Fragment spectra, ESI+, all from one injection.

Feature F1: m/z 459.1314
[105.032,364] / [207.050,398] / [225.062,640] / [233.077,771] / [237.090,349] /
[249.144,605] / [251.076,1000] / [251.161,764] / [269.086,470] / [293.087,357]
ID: Tentative formulas, best first: C21H23N4O6S+, score 0.25. Eluted at 4.1 min.

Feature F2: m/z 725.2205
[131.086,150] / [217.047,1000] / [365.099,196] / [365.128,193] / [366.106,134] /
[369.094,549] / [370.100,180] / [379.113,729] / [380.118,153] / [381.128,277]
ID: Small ions: 131.086 C10H11+. Eluted at 6.1 min.

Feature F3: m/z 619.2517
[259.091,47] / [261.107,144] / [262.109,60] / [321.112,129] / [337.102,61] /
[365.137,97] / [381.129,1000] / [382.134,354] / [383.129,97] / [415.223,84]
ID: Tentative formulas, best first: C27H43N2O12S+, score 0.15. Eluted at 6.2 min.

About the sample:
Organism: Homo sapiens
Instrument: maXis
Study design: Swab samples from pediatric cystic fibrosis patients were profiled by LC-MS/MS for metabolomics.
Method: maXis LC-MS/MS
Clinical group: pediatric cystic fibrosis
Project: Pediatric CF samples
Tags: Cystic fibrosis, pediatric
